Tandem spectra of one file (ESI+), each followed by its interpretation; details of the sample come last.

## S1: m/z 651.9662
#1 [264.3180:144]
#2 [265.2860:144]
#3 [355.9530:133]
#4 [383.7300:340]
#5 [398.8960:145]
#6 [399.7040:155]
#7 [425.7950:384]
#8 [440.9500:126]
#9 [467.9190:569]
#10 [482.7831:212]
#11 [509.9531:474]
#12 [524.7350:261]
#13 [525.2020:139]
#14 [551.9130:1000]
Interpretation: Likely inorganic or metal-containing ion. Retention 37.4 min.

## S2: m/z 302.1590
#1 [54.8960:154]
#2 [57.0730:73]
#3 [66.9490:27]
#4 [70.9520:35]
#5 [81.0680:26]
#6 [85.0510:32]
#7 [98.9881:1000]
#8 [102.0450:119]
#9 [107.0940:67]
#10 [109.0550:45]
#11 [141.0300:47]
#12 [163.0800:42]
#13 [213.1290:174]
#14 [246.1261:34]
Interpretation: The ion is C14H24NO6+. This scan alone may not settle the call. Some main peaks are unassigned, so the spectrum may be mixed. Retention 37.4 min.

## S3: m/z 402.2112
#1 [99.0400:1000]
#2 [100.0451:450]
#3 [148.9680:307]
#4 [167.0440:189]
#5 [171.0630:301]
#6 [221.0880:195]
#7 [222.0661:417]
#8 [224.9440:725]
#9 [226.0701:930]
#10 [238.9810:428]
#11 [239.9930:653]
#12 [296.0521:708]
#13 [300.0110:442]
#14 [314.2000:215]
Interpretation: Likely siloxane background ion. This scan alone may not settle the call. Retention 37.4 min.

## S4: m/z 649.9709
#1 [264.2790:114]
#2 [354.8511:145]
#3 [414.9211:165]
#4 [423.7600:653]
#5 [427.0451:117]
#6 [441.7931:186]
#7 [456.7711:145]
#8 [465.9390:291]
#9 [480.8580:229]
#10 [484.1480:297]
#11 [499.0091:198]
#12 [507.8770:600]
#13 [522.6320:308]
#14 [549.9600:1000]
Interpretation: Likely inorganic or metal-containing ion. Retention 37.4 min.

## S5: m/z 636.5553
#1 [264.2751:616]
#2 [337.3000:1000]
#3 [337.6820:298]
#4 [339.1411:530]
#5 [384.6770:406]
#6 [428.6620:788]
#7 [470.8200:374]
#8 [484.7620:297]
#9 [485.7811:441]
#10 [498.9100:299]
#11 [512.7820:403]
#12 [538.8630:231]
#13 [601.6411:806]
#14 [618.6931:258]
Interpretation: Likely inorganic or metal-containing ion. Retention 37.4 min.

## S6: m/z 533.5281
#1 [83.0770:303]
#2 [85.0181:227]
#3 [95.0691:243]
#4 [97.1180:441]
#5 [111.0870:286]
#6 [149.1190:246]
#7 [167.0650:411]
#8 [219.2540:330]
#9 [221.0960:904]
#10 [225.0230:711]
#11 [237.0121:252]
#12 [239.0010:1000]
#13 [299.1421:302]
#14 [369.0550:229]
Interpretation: Best ion formula, uncertain: C36H69O2+. This scan alone may not settle the call. Some main peaks are unassigned, so the spectrum may be mixed. Retention 37.4 min.

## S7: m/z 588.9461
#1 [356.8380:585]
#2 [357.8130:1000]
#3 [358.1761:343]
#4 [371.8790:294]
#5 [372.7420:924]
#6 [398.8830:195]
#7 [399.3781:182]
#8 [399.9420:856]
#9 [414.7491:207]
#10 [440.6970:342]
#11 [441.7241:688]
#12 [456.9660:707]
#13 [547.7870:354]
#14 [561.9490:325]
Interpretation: Likely inorganic or metal-containing ion. Retention 37.4 min.

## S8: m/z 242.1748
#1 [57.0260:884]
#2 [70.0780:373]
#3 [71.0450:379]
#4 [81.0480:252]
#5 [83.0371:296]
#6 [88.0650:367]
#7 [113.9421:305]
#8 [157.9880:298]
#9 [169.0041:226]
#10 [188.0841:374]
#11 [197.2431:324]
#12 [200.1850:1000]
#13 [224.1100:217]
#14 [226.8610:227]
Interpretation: Best ion formula, uncertain: C13H24NO3+. Retention 37.4 min.

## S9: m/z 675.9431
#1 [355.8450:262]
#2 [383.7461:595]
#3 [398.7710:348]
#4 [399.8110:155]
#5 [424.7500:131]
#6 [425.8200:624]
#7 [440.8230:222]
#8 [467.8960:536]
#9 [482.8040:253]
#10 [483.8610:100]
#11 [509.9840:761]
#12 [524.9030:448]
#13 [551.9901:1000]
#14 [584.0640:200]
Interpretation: Likely inorganic or metal-containing ion. Retention 37.4 min.

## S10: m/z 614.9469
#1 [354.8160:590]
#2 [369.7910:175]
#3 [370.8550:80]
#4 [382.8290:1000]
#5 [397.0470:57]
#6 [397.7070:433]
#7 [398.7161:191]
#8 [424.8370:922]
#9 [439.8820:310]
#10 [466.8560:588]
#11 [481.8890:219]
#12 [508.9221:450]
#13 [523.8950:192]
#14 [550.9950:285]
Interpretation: Likely inorganic or metal-containing ion. Retention 37.4 min.

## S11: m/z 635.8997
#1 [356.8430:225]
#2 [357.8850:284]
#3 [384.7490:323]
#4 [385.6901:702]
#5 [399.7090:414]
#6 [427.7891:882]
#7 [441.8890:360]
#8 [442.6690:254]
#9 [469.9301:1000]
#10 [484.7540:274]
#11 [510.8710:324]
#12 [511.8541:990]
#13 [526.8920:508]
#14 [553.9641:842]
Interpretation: Likely inorganic or metal-containing ion. Retention 37.4 min.

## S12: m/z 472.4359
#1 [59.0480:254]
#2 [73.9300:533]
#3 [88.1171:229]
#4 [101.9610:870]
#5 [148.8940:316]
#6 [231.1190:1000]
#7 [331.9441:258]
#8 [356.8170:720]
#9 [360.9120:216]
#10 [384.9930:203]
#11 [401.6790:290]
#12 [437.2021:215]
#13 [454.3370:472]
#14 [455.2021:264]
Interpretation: Best ion formula, uncertain: C28H58NO4+. This scan alone may not settle the call. Some main peaks are unassigned, so the spectrum may be mixed. Retention 37.4 min.

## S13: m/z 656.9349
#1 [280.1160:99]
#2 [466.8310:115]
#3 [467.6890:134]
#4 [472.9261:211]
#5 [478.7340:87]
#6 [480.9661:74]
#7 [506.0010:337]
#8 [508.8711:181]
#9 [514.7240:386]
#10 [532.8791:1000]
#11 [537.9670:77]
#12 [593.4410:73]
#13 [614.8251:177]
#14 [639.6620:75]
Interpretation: Likely inorganic or metal-containing ion. Retention 37.5 min.

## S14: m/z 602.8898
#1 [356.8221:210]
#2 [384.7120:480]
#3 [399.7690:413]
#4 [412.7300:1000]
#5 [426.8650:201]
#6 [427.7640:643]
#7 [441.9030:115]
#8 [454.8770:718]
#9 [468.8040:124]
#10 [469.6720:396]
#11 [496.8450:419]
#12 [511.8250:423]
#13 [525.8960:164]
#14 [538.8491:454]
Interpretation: Likely inorganic or metal-containing ion. Retention 37.5 min.

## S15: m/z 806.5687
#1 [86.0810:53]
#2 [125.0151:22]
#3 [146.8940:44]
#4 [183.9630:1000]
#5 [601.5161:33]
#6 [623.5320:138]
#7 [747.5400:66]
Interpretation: A weak lead: PC 38:6, C46H80NO8P, [M+H]+. This scan alone may not settle the call. Retention 37.5 min.
Peaks: 183.9630 = C2H3NO7P+

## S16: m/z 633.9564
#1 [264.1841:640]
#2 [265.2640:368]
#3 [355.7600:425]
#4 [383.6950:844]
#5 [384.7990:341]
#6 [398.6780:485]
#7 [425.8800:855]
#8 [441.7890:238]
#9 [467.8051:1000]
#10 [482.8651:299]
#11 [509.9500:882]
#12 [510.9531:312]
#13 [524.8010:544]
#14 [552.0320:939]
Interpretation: Likely inorganic or metal-containing ion. Retention 37.5 min.

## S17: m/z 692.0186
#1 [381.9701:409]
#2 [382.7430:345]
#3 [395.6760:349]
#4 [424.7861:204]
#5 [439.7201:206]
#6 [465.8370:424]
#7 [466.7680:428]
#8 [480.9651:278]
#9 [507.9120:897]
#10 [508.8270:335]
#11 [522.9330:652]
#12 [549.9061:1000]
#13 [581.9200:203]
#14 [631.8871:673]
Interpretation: Likely inorganic or metal-containing ion. Retention 37.5 min.

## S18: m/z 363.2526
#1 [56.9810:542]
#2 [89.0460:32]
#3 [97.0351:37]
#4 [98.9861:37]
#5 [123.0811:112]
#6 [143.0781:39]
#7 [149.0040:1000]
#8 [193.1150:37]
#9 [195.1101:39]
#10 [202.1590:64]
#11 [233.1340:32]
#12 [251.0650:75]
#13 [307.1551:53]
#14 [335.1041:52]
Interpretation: The ion is C22H35O4+. This scan alone may not settle the call. Some main peaks are unassigned, so the spectrum may be mixed. Retention 37.5 min.

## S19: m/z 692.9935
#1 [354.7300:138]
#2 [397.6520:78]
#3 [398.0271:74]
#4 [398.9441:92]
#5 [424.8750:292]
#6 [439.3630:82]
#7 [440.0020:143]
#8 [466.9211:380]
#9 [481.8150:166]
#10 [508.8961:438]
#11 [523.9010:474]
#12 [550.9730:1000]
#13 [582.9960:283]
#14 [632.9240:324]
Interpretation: Likely inorganic or metal-containing ion. Retention 37.5 min.

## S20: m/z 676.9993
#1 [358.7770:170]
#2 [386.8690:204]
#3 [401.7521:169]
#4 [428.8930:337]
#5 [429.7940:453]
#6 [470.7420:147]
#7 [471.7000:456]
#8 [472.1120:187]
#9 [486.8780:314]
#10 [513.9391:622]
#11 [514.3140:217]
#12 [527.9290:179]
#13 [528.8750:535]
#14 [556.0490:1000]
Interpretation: Likely inorganic or metal-containing ion. Retention 37.5 min.

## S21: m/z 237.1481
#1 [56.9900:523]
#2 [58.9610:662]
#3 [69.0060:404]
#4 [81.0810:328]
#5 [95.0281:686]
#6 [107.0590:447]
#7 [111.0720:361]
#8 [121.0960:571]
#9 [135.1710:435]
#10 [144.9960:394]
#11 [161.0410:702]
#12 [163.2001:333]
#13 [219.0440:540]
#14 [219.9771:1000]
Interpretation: Unknown. Retention 37.5 min.

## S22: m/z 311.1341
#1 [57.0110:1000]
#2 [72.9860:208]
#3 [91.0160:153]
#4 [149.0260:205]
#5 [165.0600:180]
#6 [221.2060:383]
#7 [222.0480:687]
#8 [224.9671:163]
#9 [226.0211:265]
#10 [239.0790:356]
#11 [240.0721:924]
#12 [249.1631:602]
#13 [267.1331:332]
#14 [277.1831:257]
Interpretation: Likely siloxane background ion. This scan alone may not settle the call. Retention 37.5 min.

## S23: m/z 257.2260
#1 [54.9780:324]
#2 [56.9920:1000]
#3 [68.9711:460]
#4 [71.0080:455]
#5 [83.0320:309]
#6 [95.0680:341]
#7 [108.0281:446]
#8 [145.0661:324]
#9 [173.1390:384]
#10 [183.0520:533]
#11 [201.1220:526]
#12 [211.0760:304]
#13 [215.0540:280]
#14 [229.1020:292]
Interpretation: Not annotated. Retention 37.5 min.

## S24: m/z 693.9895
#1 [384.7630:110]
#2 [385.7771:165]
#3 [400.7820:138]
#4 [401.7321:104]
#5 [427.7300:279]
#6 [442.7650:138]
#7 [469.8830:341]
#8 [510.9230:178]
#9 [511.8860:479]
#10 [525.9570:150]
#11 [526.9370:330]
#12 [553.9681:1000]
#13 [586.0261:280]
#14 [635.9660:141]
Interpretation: Likely inorganic or metal-containing ion. Retention 37.5 min.

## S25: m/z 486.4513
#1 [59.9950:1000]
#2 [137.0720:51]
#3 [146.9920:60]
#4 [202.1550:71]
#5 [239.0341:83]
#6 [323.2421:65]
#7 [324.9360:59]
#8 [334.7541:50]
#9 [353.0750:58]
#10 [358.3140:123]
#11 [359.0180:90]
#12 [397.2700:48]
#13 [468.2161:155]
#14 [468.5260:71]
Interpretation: Best ion formula, uncertain: C29H60NO4+. Some main peaks are unassigned, so the spectrum may be mixed. Retention 37.5 min.

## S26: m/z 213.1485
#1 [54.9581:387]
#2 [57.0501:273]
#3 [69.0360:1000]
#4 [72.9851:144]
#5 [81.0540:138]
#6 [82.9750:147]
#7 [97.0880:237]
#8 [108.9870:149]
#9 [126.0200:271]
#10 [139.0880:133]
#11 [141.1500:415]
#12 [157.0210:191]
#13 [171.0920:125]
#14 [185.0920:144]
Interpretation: The ion is C12H21O3+. This scan alone may not settle the call. Some main peaks are unassigned, so the spectrum may be mixed. Retention 37.5 min.

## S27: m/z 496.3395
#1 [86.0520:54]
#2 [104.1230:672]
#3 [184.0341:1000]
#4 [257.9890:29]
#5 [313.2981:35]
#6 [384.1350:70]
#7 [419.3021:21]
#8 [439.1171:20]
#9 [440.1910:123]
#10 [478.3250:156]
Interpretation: Best ion formula, uncertain: C24H51NO7P+. This scan alone may not settle the call. Some main peaks are unassigned, so the spectrum may be mixed. Retention 37.5 min.

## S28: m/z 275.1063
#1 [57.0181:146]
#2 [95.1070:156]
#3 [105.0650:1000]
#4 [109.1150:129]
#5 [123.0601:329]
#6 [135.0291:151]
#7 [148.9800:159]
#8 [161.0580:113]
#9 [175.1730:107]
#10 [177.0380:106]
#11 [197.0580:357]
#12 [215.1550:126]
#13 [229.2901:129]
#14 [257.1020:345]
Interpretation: Mass differences fit C6H6 to 197.0580. Retention 37.5 min.

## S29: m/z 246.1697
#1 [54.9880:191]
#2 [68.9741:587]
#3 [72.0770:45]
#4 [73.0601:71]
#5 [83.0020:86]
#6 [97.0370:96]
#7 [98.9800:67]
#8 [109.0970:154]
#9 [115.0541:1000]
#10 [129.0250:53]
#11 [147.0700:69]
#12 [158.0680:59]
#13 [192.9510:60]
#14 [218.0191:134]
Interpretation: Best ion formula, uncertain: C12H24NO4+. This scan alone may not settle the call. Retention 37.5 min.

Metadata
Species: Homo sapiens
MS platform: Orbitrap Eclipse
Sample: method: MS/MS in quadrupole linear ion trap; material: plasma (NIST SRM 1950 reference material)
Project: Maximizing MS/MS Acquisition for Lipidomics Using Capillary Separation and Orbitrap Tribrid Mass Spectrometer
